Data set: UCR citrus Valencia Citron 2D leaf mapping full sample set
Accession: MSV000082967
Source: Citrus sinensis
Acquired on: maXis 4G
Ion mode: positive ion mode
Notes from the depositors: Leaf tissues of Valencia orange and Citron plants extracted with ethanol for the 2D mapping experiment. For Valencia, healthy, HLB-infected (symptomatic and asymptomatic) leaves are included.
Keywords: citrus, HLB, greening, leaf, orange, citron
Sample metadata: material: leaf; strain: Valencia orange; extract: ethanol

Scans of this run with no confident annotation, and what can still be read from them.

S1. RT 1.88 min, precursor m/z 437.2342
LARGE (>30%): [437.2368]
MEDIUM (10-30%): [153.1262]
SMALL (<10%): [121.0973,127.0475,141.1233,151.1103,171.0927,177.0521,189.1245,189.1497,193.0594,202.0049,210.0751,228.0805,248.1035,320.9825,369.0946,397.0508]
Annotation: Tentative composition C18H38NaO10+. Another ion of the same compound would help confirm this.

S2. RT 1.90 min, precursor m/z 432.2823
LARGE (>30%): [89.0609 [C4H9O2+],133.0864 [C6H13O3+],415.2534 [C18H39O10+ (loss of NH3)],432.2798 [C18H42NO10+ precursor]]
MEDIUM (10-30%): [157.9543,157.9928 [CH4NO8+],165.0605,170.0721,176.0887,177.0673,179.0745,205.0345 [C7H9O7+],231.0592,243.1069 [C8H19O8+],287.0676,373.6603,416.2429,430.1632]
Annotation: Likely Nonaethylene glycol, OCCOCCOCCOCCOCCOCCOCCOCCOCCO (C18H38O10, [M+NH4]+). Class: Organooxygen compounds. This scan alone may not settle the call. Confidence 0.81.
Structure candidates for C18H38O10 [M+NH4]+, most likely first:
- Nonaethylene glycol, OCCOCCOCCOCCOCCOCCOCCOCCOCCO (0.81)
- other (0.19)

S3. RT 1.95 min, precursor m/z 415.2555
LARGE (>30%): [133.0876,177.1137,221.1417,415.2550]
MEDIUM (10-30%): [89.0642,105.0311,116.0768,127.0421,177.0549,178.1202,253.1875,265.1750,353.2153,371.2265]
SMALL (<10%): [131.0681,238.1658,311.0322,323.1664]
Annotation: Ion formula C18H39O10+; adduct and structure open.

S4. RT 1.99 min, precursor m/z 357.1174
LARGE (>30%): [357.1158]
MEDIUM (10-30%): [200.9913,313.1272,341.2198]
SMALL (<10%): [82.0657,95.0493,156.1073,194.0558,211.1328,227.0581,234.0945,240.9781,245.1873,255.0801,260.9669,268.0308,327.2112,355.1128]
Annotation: Precursor loses CO2 to 313.1272.

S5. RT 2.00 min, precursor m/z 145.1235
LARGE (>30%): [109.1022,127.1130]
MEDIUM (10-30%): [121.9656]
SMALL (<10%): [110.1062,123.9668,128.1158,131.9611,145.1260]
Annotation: Ion formula C8H17O2+; adduct and structure open. This scan alone may not settle the call.

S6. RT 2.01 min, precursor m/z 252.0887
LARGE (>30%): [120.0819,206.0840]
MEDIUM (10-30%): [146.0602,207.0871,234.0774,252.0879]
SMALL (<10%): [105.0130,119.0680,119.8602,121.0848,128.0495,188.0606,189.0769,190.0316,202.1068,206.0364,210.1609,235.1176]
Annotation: Ion formula C12H14NO5+; adduct and structure open. This scan alone may not settle the call.

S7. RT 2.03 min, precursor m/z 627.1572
LARGE (>30%): [303.0526 [C8H15O12+]]
MEDIUM (10-30%): [193.1298,304.0568,343.0867 [C11H19O12+],457.1875]
SMALL (<10%): [177.0498,201.0530 [C12H9O3+],211.1362,296.7378,304.0901,353.0748,367.0819 [C20H15O7+],369.0355,384.7021,409.1010,427.1156 [C26H19O6+],445.1198 [C15H25O15+],465.0975 [C21H21O12+]]
Annotation: [M+H]+ of C27H30O17; a weak lead is Quercetin-3,4'-O-di-beta-glucoside, O=c1c(OC2OC(CO)C(O)C(O)C2O)c(-c2ccc(OC3OC(CO)C(O)C(O)C3O)c(O)c2)oc2cc(O)cc(O)c12 or something close to it. Class: Flavonoids. Confidence 0.58.

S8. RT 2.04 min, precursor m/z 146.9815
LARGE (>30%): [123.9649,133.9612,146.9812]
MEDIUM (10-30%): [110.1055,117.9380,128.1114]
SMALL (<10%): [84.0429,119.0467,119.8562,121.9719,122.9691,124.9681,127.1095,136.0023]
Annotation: Likely inorganic or metal-containing ion. Confidence 0.80.

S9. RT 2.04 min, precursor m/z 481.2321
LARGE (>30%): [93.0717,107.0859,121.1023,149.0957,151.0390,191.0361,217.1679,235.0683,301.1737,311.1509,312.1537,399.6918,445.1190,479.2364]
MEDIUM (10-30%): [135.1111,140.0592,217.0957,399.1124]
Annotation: No annotation.

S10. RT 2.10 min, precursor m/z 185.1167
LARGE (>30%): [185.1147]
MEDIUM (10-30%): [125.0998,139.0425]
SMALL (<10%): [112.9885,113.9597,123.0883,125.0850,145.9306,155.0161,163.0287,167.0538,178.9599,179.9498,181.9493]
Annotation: Tentative composition C8H18NaO3+. Another ion of the same compound would help confirm this.

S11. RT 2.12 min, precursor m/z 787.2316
LARGE (>30%): [317.0677 [C9H17O12+]]
MEDIUM (10-30%): [318.0677,479.1213]
SMALL (<10%): [81.0327,85.0223,127.0431,145.0514,179.1625,245.0482,255.0890,302.0333,303.0872,309.0184,319.0775 [C16H15O7+],340.1078,359.1053,393.0142,449.1423]
Annotation: C34H43O21+; most likely C34H42O21 as [M+H]+. No structure assigned. Class: Flavonoids. Confidence 0.96.
Structure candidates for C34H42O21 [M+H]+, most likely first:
- COc1cc(-c2oc3cc(O)cc(O)c3c(=O)c2OC2OC(COC3OC(C)C(O)C(O)C3O)C(O)C(O)C2OC2OC(CO)C(O)C(O)C2O)ccc1O (0.06)
- COc1cc(-c2oc3cc(OC4OC(COC5OC(C)C(O)C(O)C5O)C(O)C(O)C4O)cc(O)c3c(=O)c2OC2OC(CO)C(O)C(O)C2O)ccc1O (0.03)
- COc1cc(-c2oc3cc(O)cc(O)c3c(=O)c2OC2OC(COC3OC(C)C(O)C(OC4OC(CO)C(O)C(O)C4O)C3O)C(O)C(O)C2O)ccc1O (0.03)
- other (0.88)

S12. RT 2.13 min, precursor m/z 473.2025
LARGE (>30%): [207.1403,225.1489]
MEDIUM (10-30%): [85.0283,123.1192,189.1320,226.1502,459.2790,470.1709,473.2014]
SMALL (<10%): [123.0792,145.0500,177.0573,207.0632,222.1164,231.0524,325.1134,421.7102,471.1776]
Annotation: Tentative composition C22H33O11+.

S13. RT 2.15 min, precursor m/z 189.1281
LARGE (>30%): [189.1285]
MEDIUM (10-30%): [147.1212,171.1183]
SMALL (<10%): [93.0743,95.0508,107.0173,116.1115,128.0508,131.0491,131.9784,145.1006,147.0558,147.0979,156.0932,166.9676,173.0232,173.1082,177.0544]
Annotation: Tentative composition C13H17O+. This scan alone may not settle the call.

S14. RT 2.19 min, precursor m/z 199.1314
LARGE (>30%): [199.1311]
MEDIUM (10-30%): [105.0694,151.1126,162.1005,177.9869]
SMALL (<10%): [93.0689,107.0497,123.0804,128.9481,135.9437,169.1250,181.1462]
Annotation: Not annotated.

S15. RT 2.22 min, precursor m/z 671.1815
LARGE (>30%): [347.0779 [C17H15O8+]]
MEDIUM (10-30%): [332.0542,348.0793]
SMALL (<10%): [127.0400,145.0521,273.0434,301.0333,333.0557,349.0786,509.1217]
Annotation: C29H35O18+; most likely C29H34O18 as [M+H]+. No structure assigned. Class: Flavonoids. Confidence 0.97.
Structure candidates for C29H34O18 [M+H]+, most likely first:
- COc1cc(-c2oc3cc(O)c(OC)c(O)c3c(=O)c2OC2OC(COC3OC(CO)C(O)C(O)C3O)C(O)C(O)C2O)ccc1O (0.08)
- Limocitrin 3-O-sophoroside, COc1cc(-c2oc3c(OC)c(O)cc(O)c3c(=O)c2OC2OC(CO)C(O)C(O)C2OC2OC(CO)C(O)C(O)C2O)ccc1O (0.03)
- COc1cc(-c2oc3c(OC)c(O)cc(O)c3c(=O)c2OC2OC(COC3OC(CO)C(O)C(O)C3O)C(O)C(O)C2O)ccc1O (in silico) (0.03)
- other (0.86)
